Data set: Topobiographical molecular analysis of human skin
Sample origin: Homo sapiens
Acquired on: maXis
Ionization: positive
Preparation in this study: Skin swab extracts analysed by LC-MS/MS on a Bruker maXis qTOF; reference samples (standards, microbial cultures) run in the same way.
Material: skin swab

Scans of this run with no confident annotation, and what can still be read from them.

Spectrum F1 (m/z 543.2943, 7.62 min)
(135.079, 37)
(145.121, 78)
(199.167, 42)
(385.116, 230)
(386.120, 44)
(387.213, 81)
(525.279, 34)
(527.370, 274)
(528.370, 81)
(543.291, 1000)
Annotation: Mass differences fit H2O to 525.279. Tentative composition C29H44NaO8+. This ion alone may not settle the call.

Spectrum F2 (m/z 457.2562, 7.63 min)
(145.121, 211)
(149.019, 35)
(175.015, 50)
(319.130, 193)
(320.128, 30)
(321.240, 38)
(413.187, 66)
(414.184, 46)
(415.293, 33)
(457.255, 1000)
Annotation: Composition C25H38NaO6+; not identified further. This ion alone may not settle the call.

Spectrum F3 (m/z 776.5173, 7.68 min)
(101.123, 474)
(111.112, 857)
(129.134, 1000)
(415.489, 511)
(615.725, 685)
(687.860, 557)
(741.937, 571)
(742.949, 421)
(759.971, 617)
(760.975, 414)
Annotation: Tentative composition C40H74NO13+. This scan alone may not settle the call. Much of the strong signal is not assigned to this ion.

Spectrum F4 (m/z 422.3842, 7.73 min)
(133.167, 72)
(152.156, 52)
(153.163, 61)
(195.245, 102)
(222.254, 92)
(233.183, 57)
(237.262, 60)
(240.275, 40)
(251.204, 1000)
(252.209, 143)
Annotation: Tentative composition C23H52NO5+. This scan alone may not settle the call. Much of the strong signal is not assigned to this ion.

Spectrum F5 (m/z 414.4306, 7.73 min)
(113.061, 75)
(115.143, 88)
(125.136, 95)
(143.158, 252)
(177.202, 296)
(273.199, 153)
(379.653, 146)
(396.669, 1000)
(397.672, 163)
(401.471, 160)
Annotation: Tentative composition C26H56NO2+. This scan alone may not settle the call. Much of the strong signal is not assigned to this ion.

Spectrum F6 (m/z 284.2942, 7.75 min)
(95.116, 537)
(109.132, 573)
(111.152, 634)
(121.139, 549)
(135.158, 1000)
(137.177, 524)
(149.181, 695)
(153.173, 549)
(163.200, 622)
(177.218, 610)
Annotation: Tentative composition C18H38NO+. Much of the strong signal is not assigned to this ion.

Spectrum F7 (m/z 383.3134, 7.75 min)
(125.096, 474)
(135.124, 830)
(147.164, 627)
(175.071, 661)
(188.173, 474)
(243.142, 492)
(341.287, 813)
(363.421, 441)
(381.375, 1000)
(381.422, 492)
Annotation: Composition C21H44NaO4+; not identified further. This ion alone may not settle the call.

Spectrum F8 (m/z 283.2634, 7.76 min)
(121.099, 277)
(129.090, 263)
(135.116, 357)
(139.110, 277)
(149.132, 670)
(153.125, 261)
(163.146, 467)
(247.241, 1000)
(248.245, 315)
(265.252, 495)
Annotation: Mass differences fit H2O to 265.252, 2 H2O to 247.241. Tentative composition C18H35O2+. This scan alone may not settle the call. Confidence 0.78.

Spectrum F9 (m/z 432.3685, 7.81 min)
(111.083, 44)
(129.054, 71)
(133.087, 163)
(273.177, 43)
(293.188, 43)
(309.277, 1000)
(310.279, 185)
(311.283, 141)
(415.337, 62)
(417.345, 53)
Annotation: Tentative composition C24H50NO5+. This ion alone may not settle the call. Much of the strong signal is not assigned to this ion.

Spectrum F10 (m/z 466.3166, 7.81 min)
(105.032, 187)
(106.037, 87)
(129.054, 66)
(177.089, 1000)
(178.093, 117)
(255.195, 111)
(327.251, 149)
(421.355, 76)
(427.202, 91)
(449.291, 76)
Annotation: Likely formula C26H40O6 ([M+NH4]+, ion C26H44NO6+). This scan alone may not settle the call. Confidence 0.70.

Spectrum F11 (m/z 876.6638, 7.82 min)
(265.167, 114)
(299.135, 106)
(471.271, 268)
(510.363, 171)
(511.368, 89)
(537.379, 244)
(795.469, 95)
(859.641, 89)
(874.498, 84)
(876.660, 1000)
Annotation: Mass differences fit NH3 to 859.641. Composition C44H94NO15+; not identified further. This scan alone may not settle the call.

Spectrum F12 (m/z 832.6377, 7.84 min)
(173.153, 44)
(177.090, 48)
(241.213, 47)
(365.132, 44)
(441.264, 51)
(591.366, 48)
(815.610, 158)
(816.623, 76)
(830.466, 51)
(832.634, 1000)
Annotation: Mass differences fit NH3 to 815.610. Composition C42H90NO14+; not identified further. This scan alone may not settle the call.

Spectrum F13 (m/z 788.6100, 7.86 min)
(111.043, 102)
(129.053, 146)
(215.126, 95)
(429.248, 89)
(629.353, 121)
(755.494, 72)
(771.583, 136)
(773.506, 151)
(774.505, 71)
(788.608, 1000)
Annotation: Mass differences fit NH3 to 771.583. Tentative composition C40H86NO13+. This scan alone may not settle the call. Confidence 0.53.

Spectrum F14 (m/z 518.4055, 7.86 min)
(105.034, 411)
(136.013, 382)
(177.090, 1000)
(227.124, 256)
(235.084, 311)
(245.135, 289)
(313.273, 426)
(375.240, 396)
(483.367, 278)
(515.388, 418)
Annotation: Mass differences fit H2O + NH3 to 483.367. Tentative composition C28H56NO7+. Class: Glycerolipids. This scan alone may not settle the call. Confidence 0.86.

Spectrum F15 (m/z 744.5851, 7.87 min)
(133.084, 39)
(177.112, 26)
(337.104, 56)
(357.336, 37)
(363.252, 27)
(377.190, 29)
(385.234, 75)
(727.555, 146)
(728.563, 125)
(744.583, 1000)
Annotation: Mass differences fit NH3 to 727.555. Tentative composition C38H82NO12+. This scan alone may not settle the call.

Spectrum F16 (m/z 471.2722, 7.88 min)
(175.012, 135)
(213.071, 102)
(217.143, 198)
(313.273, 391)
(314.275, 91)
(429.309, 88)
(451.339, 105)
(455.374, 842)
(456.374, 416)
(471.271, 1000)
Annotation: Tentative composition C26H40NaO6+. This ion alone may not settle the call.

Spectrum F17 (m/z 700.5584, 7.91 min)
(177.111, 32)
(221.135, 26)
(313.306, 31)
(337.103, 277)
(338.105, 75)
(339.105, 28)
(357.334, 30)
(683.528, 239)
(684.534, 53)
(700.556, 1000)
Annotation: Mass differences fit NH3 to 683.528. Peaks explained: 683.528 C36H75O11+, 313.306 C20H41O2+, 177.111 C8H17O4+. Likely formula C36H74O11 ([M+NH4]+, ion C36H78NO11+).

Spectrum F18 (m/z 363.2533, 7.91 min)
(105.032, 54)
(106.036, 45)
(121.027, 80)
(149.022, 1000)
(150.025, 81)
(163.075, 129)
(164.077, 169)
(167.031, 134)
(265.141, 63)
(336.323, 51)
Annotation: Tentatively Diheptyl phthalate, CCCCCCCOC(=O)c1ccccc1C(=O)OCCCCCCC or a related isomer (C22H34O4, [M+H]+). Class: Benzene and substituted derivatives. Confidence 0.54.
Structure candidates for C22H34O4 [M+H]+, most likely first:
- diheptyl benzene-1,4-dicarboxylate, CCCCCCCOC(=O)c1ccc(C(=O)OCCCCCCC)cc1 (9%)
- bis(5-methylhexyl) benzene-1,4-dicarboxylate, CC(C)CCCCOC(=O)c1ccc(C(=O)OCCCCC(C)C)cc1 (5%)
- Diheptyl phthalate, CCCCCCCOC(=O)c1ccccc1C(=O)OCCCCCCC (5%)
- bis(2,4-dimethylpentan-3-yl) benzene-1,4-dicarboxylate, CC(C)C(OC(=O)c1ccc(C(=O)OC(C(C)C)C(C)C)cc1)C(C)C (5%)
- bis(2-methylhexyl) benzene-1,4-dicarboxylate, CCCCC(C)COC(=O)c1ccc(C(=O)OCC(C)CCCC)cc1 (3%)
- none of these (73%)

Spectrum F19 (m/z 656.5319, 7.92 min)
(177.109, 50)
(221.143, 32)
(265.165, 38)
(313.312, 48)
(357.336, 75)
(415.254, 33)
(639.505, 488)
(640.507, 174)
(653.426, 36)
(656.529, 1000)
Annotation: Mass differences fit NH3 to 639.505. Fragments: 639.505 C34H71O10+, 357.336 C22H45O3+, 313.312 C20H41O2+, 265.165 C12H25O6+. Likely formula C34H70O10 ([M+NH4]+, ion C34H74NO10+). Confidence 0.79.
Structure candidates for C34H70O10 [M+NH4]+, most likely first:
- CCCCCCCCCCCCCCCCOCCOCCOCCOCCOCCOCCOCCOCCOCCO (51%)
- none of these (49%)

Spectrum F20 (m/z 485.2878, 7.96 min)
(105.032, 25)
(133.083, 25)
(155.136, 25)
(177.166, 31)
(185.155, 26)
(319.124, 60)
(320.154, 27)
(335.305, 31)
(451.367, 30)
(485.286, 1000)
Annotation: Composition C27H42NaO6+; not identified further. This ion alone may not settle the call.

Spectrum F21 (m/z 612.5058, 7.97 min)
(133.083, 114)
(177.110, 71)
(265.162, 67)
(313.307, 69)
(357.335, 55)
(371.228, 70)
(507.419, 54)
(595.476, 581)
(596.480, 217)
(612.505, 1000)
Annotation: Mass differences fit NH3 to 595.476. Tentative composition C32H70NO9+. This ion alone may not settle the call. Confidence 0.64.

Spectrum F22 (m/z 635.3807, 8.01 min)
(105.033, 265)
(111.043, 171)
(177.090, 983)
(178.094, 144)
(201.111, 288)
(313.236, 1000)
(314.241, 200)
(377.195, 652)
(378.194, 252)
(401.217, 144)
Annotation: Fragments: 377.195 C21H29O6+, 313.236 C18H33O4+, 201.111 C10H17O4+, 177.090 C11H13O2+. Tentative composition C35H55O10+. Confidence 0.51.

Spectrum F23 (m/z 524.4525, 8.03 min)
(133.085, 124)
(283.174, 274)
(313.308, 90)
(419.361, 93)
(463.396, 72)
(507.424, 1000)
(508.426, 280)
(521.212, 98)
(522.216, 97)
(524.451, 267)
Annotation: Mass differences fit NH3 to 507.424. Likely formula C28H58O7 ([M+NH4]+, ion C28H62NO7+). Class: Organooxygen compounds. This scan alone may not settle the call. Confidence 0.93.
Structure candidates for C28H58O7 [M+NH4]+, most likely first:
- CCCCCCCCCCCCCCCCOCCOCCOCCOCCOCCOCCO (47%)
- none of these (53%)

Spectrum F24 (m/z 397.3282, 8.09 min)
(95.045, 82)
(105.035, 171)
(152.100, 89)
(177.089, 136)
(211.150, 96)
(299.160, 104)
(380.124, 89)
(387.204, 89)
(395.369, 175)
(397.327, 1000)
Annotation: Tentative composition C24H45O4+. This scan alone may not settle the call.

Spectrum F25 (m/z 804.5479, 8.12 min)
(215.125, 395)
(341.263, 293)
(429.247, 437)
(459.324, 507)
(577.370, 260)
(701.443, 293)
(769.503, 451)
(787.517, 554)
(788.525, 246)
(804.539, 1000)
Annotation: Mass differences fit NH3 to 787.517, H2O + NH3 to 769.503. Tentative composition C42H78NO13+. Confidence 0.65.

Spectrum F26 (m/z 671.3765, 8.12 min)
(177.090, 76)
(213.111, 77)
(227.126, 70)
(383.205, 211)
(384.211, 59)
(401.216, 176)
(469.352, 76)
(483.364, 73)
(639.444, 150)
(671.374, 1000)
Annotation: Likely formula C36H56O10 ([M+Na]+, ion C36H56NaO10+). This ion alone may not settle the call. Confidence 0.77.

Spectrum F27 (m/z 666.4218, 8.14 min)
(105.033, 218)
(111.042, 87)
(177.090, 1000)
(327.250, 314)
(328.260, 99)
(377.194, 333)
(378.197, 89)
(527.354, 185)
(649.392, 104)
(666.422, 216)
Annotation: Mass differences fit NH3 to 649.392. Fragment formulas: 377.194 C21H29O6+, 327.250 C19H35O4+, 177.090 C11H13O2+. Likely formula C36H56O10 ([M+NH4]+, ion C36H60NO10+). Confidence 0.81.

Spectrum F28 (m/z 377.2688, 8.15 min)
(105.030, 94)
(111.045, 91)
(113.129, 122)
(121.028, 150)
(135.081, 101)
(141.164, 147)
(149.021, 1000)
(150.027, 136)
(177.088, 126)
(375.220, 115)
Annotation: Assigned ions: 149.021 C8H5O3+, 121.028 C7H5O2+. Tentatively 1-O-hexyl 2-O-nonyl benzene-1,2-dicarboxylate, CCCCCCCCCOC(=O)c1ccccc1C(=O)OCCCCCC or a related isomer (C23H36O4, [M+H]+). Class: Benzene and substituted derivatives. Confidence 0.51.
Structure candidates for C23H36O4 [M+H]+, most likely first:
- 2-O-decyl 1-O-pentyl benzene-1,2-dicarboxylate, CCCCCCCCCCOC(=O)c1ccccc1C(=O)OCCCCC (27%)
- 2-pentadecoxycarbonylbenzoic acid, CCCCCCCCCCCCCCCOC(=O)c1ccccc1C(=O)O (10%)
- 1-O-hexyl 2-O-nonyl benzene-1,2-dicarboxylate, CCCCCCCCCOC(=O)c1ccccc1C(=O)OCCCCCC (9%)
- CCCCCCCOC(=O)c1ccccc1C(=O)OCC(C)CC(C)(C)C (6%)
- 1-O-heptyl 2-O-octyl benzene-1,2-dicarboxylate, CCCCCCCCOC(=O)c1ccccc1C(=O)OCCCCCCC (in silico) (3%)
- none of these (45%)

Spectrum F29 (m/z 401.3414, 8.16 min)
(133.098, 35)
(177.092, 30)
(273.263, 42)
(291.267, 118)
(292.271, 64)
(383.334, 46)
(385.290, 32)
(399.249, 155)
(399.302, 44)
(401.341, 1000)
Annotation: Assigned ions: 291.267 C20H35O+, 177.092 C11H13O2+. Tentative composition C27H45O2+.

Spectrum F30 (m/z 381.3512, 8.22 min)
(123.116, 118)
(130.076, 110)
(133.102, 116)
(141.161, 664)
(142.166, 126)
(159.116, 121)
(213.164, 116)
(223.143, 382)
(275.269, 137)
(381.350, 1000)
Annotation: Tentative composition C28H45+. This scan alone may not settle the call. Confidence 0.79.
